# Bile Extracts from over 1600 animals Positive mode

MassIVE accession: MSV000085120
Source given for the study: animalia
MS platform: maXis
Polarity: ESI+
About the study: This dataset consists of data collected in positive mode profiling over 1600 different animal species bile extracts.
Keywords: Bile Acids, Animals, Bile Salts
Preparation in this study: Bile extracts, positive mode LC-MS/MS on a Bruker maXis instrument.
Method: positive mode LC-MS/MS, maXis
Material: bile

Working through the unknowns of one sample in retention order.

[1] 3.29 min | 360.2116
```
183.112,"100" C9H15N2O2+
229.118,"91" C10H17N2O4+
215.138,"85" C10H19N2O3+
197.129,"67" C10H17N2O2+
201.124,"48" C9H17N2O3+
243.132,"35" C11H19N2O4+
118.085,"19" C5H12NO2+
102.053,"15"
132.097,"14"
216.100,"13" C13H14NO2+
129.067,"11" C5H9N2O2+
247.129,"11" C10H19N2O5+
198.137,"10"
211.106,"10" C10H15N2O3+
230.111,"10" C9H16N3O4+
219.096,"9" C8H15N2O5+
155.121,"9"
225.124,"9" C11H17N2O3+
```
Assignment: Ion formula probably C16H30N3O6+.
Structure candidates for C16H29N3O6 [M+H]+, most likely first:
- 0.15 Ile-Glu-Val, CCC(C)C(N)C(=O)NC(CCC(=O)O)C(=O)NC(C(=O)O)C(C)C
- 0.14 Leu-Glu-Val, CC(C)CC(N)C(=O)NC(CCC(=O)O)C(=O)NC(C(=O)O)C(C)C
- 0.07 Val-Glu-Ile, CCC(C)C(NC(=O)C(CCC(=O)O)NC(=O)C(N)C(C)C)C(=O)O
- 0.06 Val-Glu-Leu, CC(C)CC(NC(=O)C(CCC(=O)O)NC(=O)C(N)C(C)C)C(=O)O
- 0.58 none of these

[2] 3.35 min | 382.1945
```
136.073,"100"
223.107,"99" C11H15N2O3+
178.087,"38" C10H12NO2+
160.074,"12" C10H10NO+
224.108,"11"
110.071,"10" C5H8N3+
137.076,"9"
156.075,"8" C6H10N3O2+
268.108,"8" C15H14N3O2+
155.083,"7"
119.047,"6"
120.081,"6" C8H10N+
157.081,"6"
223.053,"5"
193.100,"5" C15H13+
135.066,"5"
152.070,"5" C8H10NO2+
213.105,"4" C6H17N2O6+
```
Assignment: Ion C18H28N3O6+, likely [M+H]+ of C18H27N3O6; structure open.
Structure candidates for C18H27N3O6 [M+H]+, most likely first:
- 0.08 Ser-Tyr-Leu, CC(C)CC(NC(=O)C(Cc1ccc(O)cc1)NC(=O)C(N)CO)C(=O)O
- 0.07 Ser-Tyr-Ile, CCC(C)C(NC(=O)C(Cc1ccc(O)cc1)NC(=O)C(N)CO)C(=O)O
- 0.03 Tyr-Ser-Leu, CC(C)CC(NC(=O)C(CO)NC(=O)C(N)Cc1ccc(O)cc1)C(=O)O
- 0.82 none of these

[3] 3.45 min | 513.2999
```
513.295,"100" precursor
495.293,"45"
370.275,"43"
388.281,"34" C24H38NO3+
126.020,"20" C5H4NO3+
208.063,"18" C7H14NO4S+
352.266,"18"
353.280,"14"
213.159,"14" C11H21N2O2+
496.289,"13"
229.163,"13" C13H25OS+
389.290,"13" C21H41O6+
371.289,"12" C20H39N2O4+
335.229,"12" C19H31N2O3+
353.244,"10"
242.154,"10"
199.148,"10" C15H19+
114.070,"10"
```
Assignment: Ion formula C26H45N2O6S+; adduct and structure open. Class: Steroids and steroid derivatives. This scan alone may not settle the call.

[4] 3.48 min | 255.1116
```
110.059,"100" C6H8NO+
138.054,"91" C7H8NO2+
238.144,"10"
139.059,"10"
237.096,"10"
239.113,"9"
111.067,"9"
233.081,"7"
158.093,"7"
247.056,"7"
136.076,"6" C8H10NO+
129.066,"6" C5H9N2O2+
150.062,"6"
246.118,"6"
150.090,"6" C9H12NO+
186.100,"6"
192.137,"6"
184.114,"6"
```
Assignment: Ion formula probably C15H15N2O2+.
Structure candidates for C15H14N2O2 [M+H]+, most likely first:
- 0.23 3-[2-(1H-indol-3-yl)-2-oxoethylidene]piperidin-2-one, O=C1NCCCC1=CC(=O)c1c[nH]c2ccccc12
- 0.13 O=C1NCCC=C1CC(=O)c1c[nH]c2ccccc12
- 0.64 none of these

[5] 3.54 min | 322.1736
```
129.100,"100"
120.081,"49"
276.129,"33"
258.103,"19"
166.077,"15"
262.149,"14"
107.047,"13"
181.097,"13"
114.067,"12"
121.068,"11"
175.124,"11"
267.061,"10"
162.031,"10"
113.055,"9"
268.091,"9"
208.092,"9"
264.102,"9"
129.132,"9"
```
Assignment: Precursor loses C2H6O to 276.129. By mass alone: 120.081 C8H10N+. Commonly read as 120.081 (phenylalanine immonium), though other structures fit.

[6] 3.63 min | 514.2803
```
353.246,"100"
307.242,"74"
335.236,"62"
126.020,"61" C2H8NO3S+
197.132,"44" C15H17+
159.114,"33" C12H15+
325.254,"30"
243.138,"30"
371.253,"28" C24H35O3+
208.064,"27" C7H14NO4S+
317.225,"27"
460.248,"27" C26H38NO4S+ loss of 3 H2O
213.165,"20"
175.118,"19"
478.257,"19" C26H40NO5S+ loss of 2 H2O
183.114,"18" C14H15+
120.079,"17" C8H10N+
354.249,"17"
```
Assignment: Tentatively CC(CCC(=O)NCCS(=O)(=O)O)C1CCC2C3C(O)CC4CC(O)CCC4(C)C3CC(=O)C12C or a related isomer (C26H43NO7S, [M+H]+). Class: Steroids and steroid derivatives.
Structure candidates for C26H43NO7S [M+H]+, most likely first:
- 0.48 CC(CCC(=O)NCCS(=O)(=O)O)C1CCC2C3C(O)CC4CC(O)CCC4(C)C3CC(=O)C12C
- 0.52 none of these

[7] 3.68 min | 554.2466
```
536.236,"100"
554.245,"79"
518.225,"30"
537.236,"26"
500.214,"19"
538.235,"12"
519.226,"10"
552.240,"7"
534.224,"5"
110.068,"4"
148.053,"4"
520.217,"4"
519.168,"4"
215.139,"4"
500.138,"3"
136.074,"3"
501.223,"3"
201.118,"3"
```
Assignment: Precursor loses H2O to 536.236, 2 H2O to 518.225, 3 H2O to 500.214.

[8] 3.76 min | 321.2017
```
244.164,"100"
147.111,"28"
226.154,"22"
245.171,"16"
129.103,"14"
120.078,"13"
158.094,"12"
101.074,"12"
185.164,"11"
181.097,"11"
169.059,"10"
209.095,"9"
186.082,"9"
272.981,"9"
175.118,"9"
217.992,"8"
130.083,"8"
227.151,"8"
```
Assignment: Formula candidates: C14H29N2O6+, score 0.16. By mass alone: 129.103 C6H13N2O+.

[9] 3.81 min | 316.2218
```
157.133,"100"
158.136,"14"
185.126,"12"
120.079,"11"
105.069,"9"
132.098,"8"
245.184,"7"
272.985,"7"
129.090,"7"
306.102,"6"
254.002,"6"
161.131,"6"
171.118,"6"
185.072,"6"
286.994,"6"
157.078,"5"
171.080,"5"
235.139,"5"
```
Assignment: Formula candidates: C15H30N3O4+, score 0.21.

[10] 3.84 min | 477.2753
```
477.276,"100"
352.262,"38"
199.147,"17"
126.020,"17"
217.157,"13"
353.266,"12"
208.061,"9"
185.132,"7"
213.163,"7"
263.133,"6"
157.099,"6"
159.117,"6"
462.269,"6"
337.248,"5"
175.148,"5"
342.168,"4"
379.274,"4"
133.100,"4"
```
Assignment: Formula candidates: C26H41N2O4S+, score 0.08. By mass alone: 159.117 C12H15+.

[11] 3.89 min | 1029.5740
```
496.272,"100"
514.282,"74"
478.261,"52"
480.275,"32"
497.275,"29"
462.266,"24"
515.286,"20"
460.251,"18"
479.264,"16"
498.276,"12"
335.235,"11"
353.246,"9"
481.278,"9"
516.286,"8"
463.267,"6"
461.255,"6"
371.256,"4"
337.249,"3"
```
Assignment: Ion formula probably C52H87N2O14S2+. What was isolated is the M+2 isotope of that ion.

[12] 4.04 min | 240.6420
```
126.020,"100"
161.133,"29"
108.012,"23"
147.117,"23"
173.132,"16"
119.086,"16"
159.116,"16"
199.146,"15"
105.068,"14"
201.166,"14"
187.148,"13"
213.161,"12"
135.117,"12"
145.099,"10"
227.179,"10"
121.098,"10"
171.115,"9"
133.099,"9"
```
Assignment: Unknown.

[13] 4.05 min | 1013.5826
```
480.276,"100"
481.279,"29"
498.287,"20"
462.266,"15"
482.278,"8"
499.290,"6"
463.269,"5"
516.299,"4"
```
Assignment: Ion formula probably C52H89N2O13S2+. This ion alone may not settle the call.

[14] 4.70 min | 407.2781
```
353.244,"100" C24H33O2+ loss of 3 H2O
243.137,"83"
307.240,"77" C23H31+
213.162,"69" C16H21+
335.228,"38"
225.167,"30"
185.131,"29" C14H17+
197.131,"28" C15H17+
147.117,"26" C11H15+
199.146,"26" C15H19+
371.252,"25"
245.154,"25" C16H21O2+
354.246,"25"
231.176,"24"
308.243,"23"
225.118,"20"
211.145,"20"
159.113,"19"
```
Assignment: Likely 3-alpha-7-beta-12-keto, CC(CCC(=O)O)C1CCC2C3C(O)CC4CC(O)CCC4(C)C3CC(=O)C12C (C24H38O5, [M+H]+). Class: Steroids and steroid derivatives.
Structure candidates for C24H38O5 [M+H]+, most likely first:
- 0.78 3-alpha-7-beta-12-keto, CC(CCC(=O)O)C1CCC2C3C(O)CC4CC(O)CCC4(C)C3CC(=O)C12C
- 0.03 CC(CCC(=O)O)C1CC(=O)C2C3CCC4CC(O)CCC4(C)C3CC(O)C12C
- 0.19 none of these

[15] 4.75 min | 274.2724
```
274.271,"100" precursor
256.262,"22" C16H34NO+ loss of H2O
106.084,"9" C4H12NO2+
195.137,"7"
257.260,"5"
230.247,"4" C14H32NO+ loss of C2H4O
151.144,"2"
149.126,"2"
118.083,"1"
255.144,"1"
256.178,"1"
123.121,"1"
167.139,"1"
117.039,"1"
125.094,"1" C8H13O+
242.008,"1"
102.092,"1" C5H12NO+
259.187,"1"
```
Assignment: Ion C16H36NO2+, likely [M+H]+ of C16H35NO2; structure open.
Structure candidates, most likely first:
- 0.08 Palmitic acid, CCCCCCCCCCCCCCCC(=O)O as [M+NH4]+
- 0.03 Lauryldiethanolamine, CCCCCCCCCCCCN(CCO)CCO as [M+H]+
- 0.89 none of these
